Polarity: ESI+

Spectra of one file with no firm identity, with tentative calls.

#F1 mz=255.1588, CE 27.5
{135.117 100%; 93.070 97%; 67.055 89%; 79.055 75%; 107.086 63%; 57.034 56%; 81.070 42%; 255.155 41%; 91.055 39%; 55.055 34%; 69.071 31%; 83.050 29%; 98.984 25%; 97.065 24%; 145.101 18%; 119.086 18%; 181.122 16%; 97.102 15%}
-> C14H23O4+; most likely C14H22O4 as [M+H]+. No structure assigned.
Peak formulas, by exact mass: 181.122: C11H17O2+ (C3H6O2 lost) | 145.101: C11H13+ | 135.117: C10H15+ | 119.086: C9H11+ | 107.086: C8H11+ | 97.102: C7H13+ | 97.065: C6H9O+ | 93.070: C7H9+ | 91.055: C7H7+ | 83.050: C5H7O+ | 81.070: C6H9+ | 79.055: C6H7+ | 69.071: C5H9+ | 67.055: C5H7+ | 57.034: C3H5O+ | 55.055: C4H7+

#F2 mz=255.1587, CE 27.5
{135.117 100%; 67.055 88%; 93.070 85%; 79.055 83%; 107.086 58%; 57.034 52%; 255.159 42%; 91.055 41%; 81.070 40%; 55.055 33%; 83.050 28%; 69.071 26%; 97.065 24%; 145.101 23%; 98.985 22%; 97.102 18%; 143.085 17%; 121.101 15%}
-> C14H23O4+; most likely C14H22O4 as [M+H]+. No structure assigned.
Peak formulas, by exact mass: 255.159: C14H23O4+ (precursor) | 145.101: C11H13+ | 143.085: C11H11+ | 135.117: C10H15+ | 121.101: C9H13+ | 107.086: C8H11+ | 97.102: C7H13+ | 97.065: C6H9O+ | 93.070: C7H9+ | 91.055: C7H7+ | 83.050: C5H7O+ | 81.070: C6H9+ | 79.055: C6H7+ | 69.071: C5H9+ | 67.055: C5H7+ | 57.034: C3H5O+ | 55.055: C4H7+

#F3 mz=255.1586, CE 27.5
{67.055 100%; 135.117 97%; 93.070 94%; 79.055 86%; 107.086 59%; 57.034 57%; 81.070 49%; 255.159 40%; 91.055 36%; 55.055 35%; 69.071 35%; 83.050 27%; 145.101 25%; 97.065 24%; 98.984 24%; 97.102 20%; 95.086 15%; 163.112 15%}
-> C14H23O4+; most likely C14H22O4 as [M+H]+. No structure assigned.
Peak formulas, by exact mass: 255.159: C14H23O4+ (precursor) | 163.112: C11H15O+ (C3H8O3 lost) | 145.101: C11H13+ | 135.117: C10H15+ | 107.086: C8H11+ | 97.102: C7H13+ | 97.065: C6H9O+ | 95.086: C7H11+ | 93.070: C7H9+ | 91.055: C7H7+ | 83.050: C5H7O+ | 81.070: C6H9+ | 79.055: C6H7+ | 69.071: C5H9+ | 67.055: C5H7+ | 57.034: C3H5O+ | 55.055: C4H7+

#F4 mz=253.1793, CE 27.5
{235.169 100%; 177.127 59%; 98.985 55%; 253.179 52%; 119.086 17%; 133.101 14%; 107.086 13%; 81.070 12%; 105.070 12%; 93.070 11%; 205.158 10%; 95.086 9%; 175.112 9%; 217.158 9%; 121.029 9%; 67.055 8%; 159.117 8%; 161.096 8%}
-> C15H25O3+; most likely C15H24O3 as [M+H]+. No structure assigned.
Peak formulas, by exact mass: 253.179: C15H25O3+ (precursor) | 235.169: C15H23O2+ (H2O lost) | 217.158: C15H21O+ (2 H2O lost) | 205.158: C14H21O+ (CH4O2 lost) | 177.127: C12H17O+ (C3H8O2 lost) | 175.112: C12H15O+ (C3H10O2 lost) | 159.117: C12H15+ (C3H10O3 lost) | 133.101: C10H13+ | 121.029: C7H5O2+ | 119.086: C9H11+ | 107.086: C8H11+ | 105.070: C8H9+ | 95.086: C7H11+ | 93.070: C7H9+ | 81.070: C6H9+ | 67.055: C5H7+

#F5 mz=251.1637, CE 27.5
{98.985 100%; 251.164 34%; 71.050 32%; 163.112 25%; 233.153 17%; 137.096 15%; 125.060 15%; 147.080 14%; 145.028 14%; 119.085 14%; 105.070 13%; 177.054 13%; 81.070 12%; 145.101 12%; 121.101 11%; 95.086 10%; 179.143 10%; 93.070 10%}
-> C15H23O3+; most likely C15H22O3 as [M+H]+. No structure assigned.
Peak formulas, by exact mass: 251.164: C15H23O3+ (precursor) | 233.153: C15H21O2+ (H2O lost) | 179.143: C12H19O+ (C3H4O2 lost) | 163.112: C11H15O+ (C4H8O2 lost) | 147.080: C10H11O+ | 145.101: C11H13+ | 137.096: C9H13O+ | 125.060: C7H9O2+ | 121.101: C9H13+ | 119.085: C9H11+ | 105.070: C8H9+ | 95.086: C7H11+ | 93.070: C7H9+ | 81.070: C6H9+ | 71.050: C4H7O+

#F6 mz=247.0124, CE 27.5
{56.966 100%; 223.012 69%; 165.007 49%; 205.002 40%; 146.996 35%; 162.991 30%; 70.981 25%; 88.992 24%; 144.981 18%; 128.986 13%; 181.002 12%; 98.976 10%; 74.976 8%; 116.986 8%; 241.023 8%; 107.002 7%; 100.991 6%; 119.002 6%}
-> Probably not a sample metabolite as such: calcium adduct ion, CaC7H11O7+.

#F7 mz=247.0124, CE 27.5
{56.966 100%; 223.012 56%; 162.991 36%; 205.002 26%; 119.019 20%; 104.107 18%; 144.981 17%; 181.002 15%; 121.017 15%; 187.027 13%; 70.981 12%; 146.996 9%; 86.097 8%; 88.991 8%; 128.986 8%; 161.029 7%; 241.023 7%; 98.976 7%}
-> Probably not a sample metabolite as such: calcium adduct ion, CaC7H11O7+.

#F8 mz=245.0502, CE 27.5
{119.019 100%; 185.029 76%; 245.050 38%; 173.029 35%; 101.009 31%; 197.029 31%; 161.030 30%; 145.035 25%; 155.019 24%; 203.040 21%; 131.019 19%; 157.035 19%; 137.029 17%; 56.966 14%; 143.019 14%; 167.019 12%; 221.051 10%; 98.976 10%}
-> Losses from the precursor: C2H2O to 203.040, C2H4O2 to 185.029.

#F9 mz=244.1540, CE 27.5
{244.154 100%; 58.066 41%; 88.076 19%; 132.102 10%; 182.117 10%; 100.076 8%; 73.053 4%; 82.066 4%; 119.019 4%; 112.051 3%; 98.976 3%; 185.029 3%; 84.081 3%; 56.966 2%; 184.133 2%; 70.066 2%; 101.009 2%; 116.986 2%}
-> Best ion formula, uncertain: C12H22NO4+.
Peak formulas, by exact mass: 244.154: C12H22NO4+ (precursor) | 184.133: C10H18NO2+ (C2H4O2 lost) | 182.117: C10H16NO2+ (C2H6O2 lost) | 132.102: C6H14NO2+ | 100.076: C5H10NO+ | 88.076: C4H10NO+ | 84.081: C5H10N+ | 82.066: C5H8N+ | 70.066: C4H8N+ | 58.066: C3H8N+

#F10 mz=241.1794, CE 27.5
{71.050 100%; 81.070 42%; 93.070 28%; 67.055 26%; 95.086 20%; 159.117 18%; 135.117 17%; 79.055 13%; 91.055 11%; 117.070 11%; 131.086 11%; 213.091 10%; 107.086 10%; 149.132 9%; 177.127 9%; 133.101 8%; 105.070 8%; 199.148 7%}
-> C14H25O3+; most likely C14H24O3 as [M+H]+. No structure assigned.
Chance of each structure for C14H24O3 [M+H]+: methyl 12-methoxydodeca-9,11-dienoate, COC=CC=CCCCCCCCC(=O)OC (0.21) | not listed (0.79)
Peak formulas, by exact mass: 177.127: C12H17O+ (C2H8O2 lost) | 159.117: C12H15+ (C2H10O3 lost) | 149.132: C11H17+ (C3H8O3 lost) | 135.117: C10H15+ | 131.086: C10H11+ | 117.070: C9H9+ | 107.086: C8H11+ | 105.070: C8H9+ | 95.086: C7H11+ | 93.070: C7H9+ | 91.055: C7H7+ | 81.070: C6H9+ | 79.055: C6H7+ | 71.050: C4H7O+ | 67.055: C5H7+

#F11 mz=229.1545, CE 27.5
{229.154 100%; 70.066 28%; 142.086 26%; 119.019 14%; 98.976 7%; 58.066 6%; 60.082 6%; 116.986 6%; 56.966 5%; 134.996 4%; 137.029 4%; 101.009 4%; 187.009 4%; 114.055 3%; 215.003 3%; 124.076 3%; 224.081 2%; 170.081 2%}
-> Best ion formula, uncertain: C11H21N2O3+. This spectrum alone may not be enough to confirm it.
Chance of each structure for C11H20N2O3 [M]+: Tmap, CC(C(=O)N1CCCC1C(=O)[O-])[N+](C)(C)C (0.30) | not listed (0.70)
Peak formulas, by exact mass: 229.154: C11H21N2O3+ (precursor) | 170.081: C8H12NO3+ (C3H9N lost) | 142.086: C7H12NO2+ (C4H9NO lost) | 124.076: C7H10NO+ | 114.055: C5H8NO2+ | 70.066: C4H8N+ | 60.082: C3H10N+ | 58.066: C3H8N+

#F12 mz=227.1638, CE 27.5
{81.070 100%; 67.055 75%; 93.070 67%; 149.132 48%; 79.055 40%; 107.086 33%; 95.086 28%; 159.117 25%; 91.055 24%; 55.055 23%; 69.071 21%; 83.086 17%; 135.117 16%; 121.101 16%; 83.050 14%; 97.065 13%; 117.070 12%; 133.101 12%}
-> C13H23O3+; most likely C13H22O3 as [M+H]+. No structure assigned. Class: Fatty Acyls.
Peak formulas, by exact mass: 159.117: C12H15+ (CH8O3 lost) | 149.132: C11H17+ (C2H6O3 lost) | 135.117: C10H15+ (C3H8O3 lost) | 133.101: C10H13+ (C3H10O3 lost) | 121.101: C9H13+ | 117.070: C9H9+ | 107.086: C8H11+ | 97.065: C6H9O+ | 95.086: C7H11+ | 93.070: C7H9+ | 91.055: C7H7+ | 83.086: C6H11+ | 83.050: C5H7O+ | 81.070: C6H9+ | 79.055: C6H7+ | 69.071: C5H9+ | 67.055: C5H7+ | 55.055: C4H7+

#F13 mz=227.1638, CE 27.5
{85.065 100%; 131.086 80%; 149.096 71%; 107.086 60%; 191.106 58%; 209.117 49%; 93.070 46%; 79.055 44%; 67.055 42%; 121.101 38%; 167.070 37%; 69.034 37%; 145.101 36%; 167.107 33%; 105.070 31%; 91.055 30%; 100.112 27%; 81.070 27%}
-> C13H23O3+; most likely C13H22O3 as [M+H]+. No structure assigned.
Peak formulas, by exact mass: 167.107: C10H15O2+ (C3H8O lost) | 149.096: C10H13O+ (C3H10O2 lost) | 145.101: C11H13+ (C2H10O3 lost) | 131.086: C10H11+ (C3H12O3 lost) | 121.101: C9H13+ | 107.086: C8H11+ | 105.070: C8H9+ | 93.070: C7H9+ | 91.055: C7H7+ | 85.065: C5H9O+ | 81.070: C6H9+ | 79.055: C6H7+ | 69.034: C4H5O+ | 67.055: C5H7+

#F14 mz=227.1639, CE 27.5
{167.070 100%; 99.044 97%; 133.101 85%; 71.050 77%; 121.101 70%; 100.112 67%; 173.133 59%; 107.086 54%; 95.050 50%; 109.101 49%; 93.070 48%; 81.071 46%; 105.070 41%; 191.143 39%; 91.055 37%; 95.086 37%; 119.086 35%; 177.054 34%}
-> C13H23O3+; most likely C13H22O3 as [M+H]+. No structure assigned.
Peak formulas, by exact mass: 191.143: C13H19O+ (2 H2O lost) | 173.133: C13H17+ (3 H2O lost) | 133.101: C10H13+ (C3H10O3 lost) | 121.101: C9H13+ | 119.086: C9H11+ | 109.101: C8H13+ | 107.086: C8H11+ | 105.070: C8H9+ | 99.044: C5H7O2+ | 95.086: C7H11+ | 95.050: C6H7O+ | 93.070: C7H9+ | 91.055: C7H7+ | 81.071: C6H9+ | 71.050: C4H7O+

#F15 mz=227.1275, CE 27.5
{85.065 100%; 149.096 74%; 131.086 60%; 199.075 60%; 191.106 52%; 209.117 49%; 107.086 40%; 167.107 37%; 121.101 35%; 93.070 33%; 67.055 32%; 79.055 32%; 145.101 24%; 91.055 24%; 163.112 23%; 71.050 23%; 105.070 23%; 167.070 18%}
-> Likely 12-hydroxyjasmonic acid, O=C(O)CC1CCC(=O)C1CC=CCCO (C12H18O4, [M+H]+).
Chance of each structure for C12H18O4 [M+H]+: 12-hydroxyjasmonic acid, O=C(O)CC1CCC(=O)C1CC=CCCO (0.87) | 5-[2-(5-acetyloxolan-2-yl)ethyl]oxolan-2-one, CC(=O)C1CCC(CCC2CCC(=O)O2)O1 (0.03) | not listed (0.10)
Peak formulas, by exact mass: 209.117: C12H17O3+ (H2O lost) | 191.106: C12H15O2+ (2 H2O lost) | 167.107: C10H15O2+ (*C1CCC(=O)C1CC=CCCO) | 167.070: C9H11O3+ (C3H8O lost) | 163.112: C11H15O+ (CH2O2 + H2O lost) | 149.096: C10H13O+ (C2H6O3 lost) | 145.101: C11H13+ (CH6O4 lost) | 131.086: C10H11+ (C2H8O4 lost) | 121.101: C9H13+ | 107.086: C8H11+ | 105.070: C8H9+ | 93.070: C7H9+ | 91.055: C7H7+ | 85.065: C5H9O+ (*CC=CCCO) | 79.055: C6H7+ | 71.050: C4H7O+ (*C=CCCO) | 67.055: C5H7+

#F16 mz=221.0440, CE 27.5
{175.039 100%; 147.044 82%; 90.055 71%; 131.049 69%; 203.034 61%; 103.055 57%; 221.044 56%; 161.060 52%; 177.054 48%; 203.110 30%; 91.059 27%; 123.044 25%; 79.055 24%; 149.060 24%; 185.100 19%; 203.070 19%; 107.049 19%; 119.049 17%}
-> C11H9O5+; most likely C11H8O5 as [M+H]+. No structure assigned.
Peak formulas, by exact mass: 221.044: C11H9O5+ (precursor) | 203.034: C11H7O4+ (H2O lost) | 177.054: C10H9O3+ (CO2 lost) | 175.039: C10H7O3+ (CH2O2 lost) | 149.060: C9H9O2+ (C2O3 lost) | 147.044: C9H7O2+ (C2H2O3 lost) | 131.049: C9H7O+ (C2H2O4 lost) | 123.044: C7H7O2+ (C4H2O3 lost) | 119.049: C8H7O+ | 107.049: C7H7O+ | 103.055: C8H7+

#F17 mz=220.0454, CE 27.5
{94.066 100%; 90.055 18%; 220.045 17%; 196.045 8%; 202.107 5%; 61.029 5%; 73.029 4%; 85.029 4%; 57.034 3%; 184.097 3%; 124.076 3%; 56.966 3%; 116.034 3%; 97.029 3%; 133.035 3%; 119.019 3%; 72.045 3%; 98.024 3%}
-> Candidate ion formulas, none certain: C7H10NO7+ (54% of fragment height). If C7H10NO7+: fragment formulas: 90.055 C3H8NO2+, 61.029 C2H5O2+.

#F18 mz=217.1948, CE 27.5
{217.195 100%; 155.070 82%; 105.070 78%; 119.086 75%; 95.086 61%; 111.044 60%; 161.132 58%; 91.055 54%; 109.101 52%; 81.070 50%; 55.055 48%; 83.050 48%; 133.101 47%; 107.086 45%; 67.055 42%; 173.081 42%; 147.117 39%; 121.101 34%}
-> Ion formula C16H25+; adduct and structure open.
Peak formulas, by exact mass: 217.195: C16H25+ (precursor) | 161.132: C12H17+ (C4H8 lost) | 147.117: C11H15+ (C5H10 lost) | 133.101: C10H13+ (C6H12 lost) | 121.101: C9H13+ (C7H12 lost) | 119.086: C9H11+ (C7H14 lost) | 109.101: C8H13+ | 107.086: C8H11+ | 105.070: C8H9+ | 95.086: C7H11+ | 91.055: C7H7+ | 81.070: C6H9+ | 67.055: C5H7+ | 55.055: C4H7+

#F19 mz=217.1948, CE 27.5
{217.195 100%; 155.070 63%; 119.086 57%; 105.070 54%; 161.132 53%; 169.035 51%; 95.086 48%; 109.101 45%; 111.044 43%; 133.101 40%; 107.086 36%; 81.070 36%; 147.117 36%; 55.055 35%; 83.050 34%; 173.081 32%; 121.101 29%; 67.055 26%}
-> Ion formula C16H25+; adduct and structure open.
Peak formulas, by exact mass: 217.195: C16H25+ (precursor) | 161.132: C12H17+ (C4H8 lost) | 147.117: C11H15+ (C5H10 lost) | 133.101: C10H13+ (C6H12 lost) | 121.101: C9H13+ (C7H12 lost) | 119.086: C9H11+ (C7H14 lost) | 109.101: C8H13+ | 107.086: C8H11+ | 105.070: C8H9+ | 95.086: C7H11+ | 81.070: C6H9+ | 67.055: C5H7+ | 55.055: C4H7+

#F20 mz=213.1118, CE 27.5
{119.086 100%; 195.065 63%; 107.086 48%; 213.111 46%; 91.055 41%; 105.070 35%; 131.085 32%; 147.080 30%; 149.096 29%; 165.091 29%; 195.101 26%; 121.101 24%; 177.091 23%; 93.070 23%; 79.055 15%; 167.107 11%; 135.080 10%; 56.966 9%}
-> C11H17O4+; most likely C11H16O4 as [M+H]+. No structure assigned.
Peak formulas, by exact mass: 213.111: C11H17O4+ (precursor) | 195.101: C11H15O3+ (H2O lost) | 177.091: C11H13O2+ (2 H2O lost) | 167.107: C10H15O2+ (CH2O2 lost) | 165.091: C10H13O2+ (CH4O2 lost) | 149.096: C10H13O+ (CH2O2 + H2O lost) | 147.080: C10H11O+ (CH6O3 lost) | 135.080: C9H11O+ (C2H6O3 lost) | 131.085: C10H11+ (CH6O4 lost) | 121.101: C9H13+ (C2H4O4 lost) | 119.086: C9H11+ (C2H6O4 lost) | 107.086: C8H11+ | 105.070: C8H9+ | 93.070: C7H9+ | 91.055: C7H7+ | 79.055: C6H7+

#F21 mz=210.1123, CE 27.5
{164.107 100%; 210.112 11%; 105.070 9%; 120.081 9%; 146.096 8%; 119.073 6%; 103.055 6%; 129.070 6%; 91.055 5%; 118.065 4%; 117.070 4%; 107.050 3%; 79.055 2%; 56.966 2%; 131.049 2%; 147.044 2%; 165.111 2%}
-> Tentatively 2-(2-hydroxyethylamino)-3-phenylpropanoic acid, O=C(O)C(Cc1ccccc1)NCCO (C11H15NO3, [M+H]+). Class: Carboxylic acids and derivatives.
Chance of each structure for C11H15NO3 [M+H]+: 2-(2-hydroxyethylamino)-3-phenylpropanoic acid, O=C(O)C(Cc1ccccc1)NCCO (0.66) | not listed (0.34)
Peak formulas, by exact mass: 210.112: C11H16NO3+ (precursor) | 164.107: C10H14NO+ (CH2O2 lost) | 146.096: C10H12N+ (CH2O2 + H2O lost) | 129.070: C10H9+ (CH7NO3 lost) | 120.081: C8H10N+ (C3H6O3 lost) | 105.070: C8H9+ | 103.055: C8H7+ | 91.055: C7H7+

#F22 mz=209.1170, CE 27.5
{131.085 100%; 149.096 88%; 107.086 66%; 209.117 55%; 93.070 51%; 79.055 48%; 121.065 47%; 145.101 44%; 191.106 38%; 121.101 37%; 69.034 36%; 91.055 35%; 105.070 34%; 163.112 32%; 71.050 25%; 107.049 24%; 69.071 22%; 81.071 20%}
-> [M+H-H2O]+ of C12H18O4; a weak lead is 12-hydroxyjasmonic acid, O=C(O)CC1CCC(=O)C1CC=CCCO or something close to it.
Chance of each structure for C12H18O4 [M+H-H2O]+: 12-hydroxyjasmonic acid, O=C(O)CC1CCC(=O)C1CC=CCCO (0.22) | 4'-hydroxyjasmonic acid, CC(O)C=CCC1C(=O)CCC1CC(=O)O (0.06) | not listed (0.72)
Peak formulas, by exact mass: 209.117: C12H17O3+ (precursor) | 191.106: C12H15O2+ (H2O lost) | 163.112: C11H15O+ (CH2O2 lost) | 149.096: C10H13O+ (C2H4O2 lost) | 145.101: C11H13+ (CH2O2 + H2O lost) | 131.085: C10H11+ (C2H6O3 lost) | 121.101: C9H13+ (C3H4O3 lost) | 121.065: C8H9O+ (C4H8O2 lost) | 107.086: C8H11+ | 107.049: C7H7O+ | 105.070: C8H9+ | 93.070: C7H9+ | 91.055: C7H7+ | 81.071: C6H9+ | 79.055: C6H7+ | 71.050: C4H7O+ | 69.071: C5H9+ | 69.034: C4H5O+

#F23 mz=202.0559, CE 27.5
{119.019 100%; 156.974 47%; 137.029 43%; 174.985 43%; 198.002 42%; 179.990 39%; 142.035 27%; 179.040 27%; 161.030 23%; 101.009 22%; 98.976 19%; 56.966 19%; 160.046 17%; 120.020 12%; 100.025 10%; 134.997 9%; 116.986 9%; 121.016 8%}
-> Losses from the precursor: C2H2O to 160.046, C2H4O2 to 142.035.

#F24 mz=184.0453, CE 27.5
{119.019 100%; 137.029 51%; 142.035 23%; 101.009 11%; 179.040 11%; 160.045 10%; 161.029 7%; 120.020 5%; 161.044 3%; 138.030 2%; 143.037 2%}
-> Probably not a sample metabolite as such: magnesium adduct ion, MgC6H10NO4+.

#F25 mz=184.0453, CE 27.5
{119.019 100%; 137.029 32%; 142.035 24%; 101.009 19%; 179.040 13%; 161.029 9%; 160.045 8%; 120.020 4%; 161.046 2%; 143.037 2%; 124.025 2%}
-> Probably not a sample metabolite as such: magnesium adduct ion, MgC6H10NO4+.
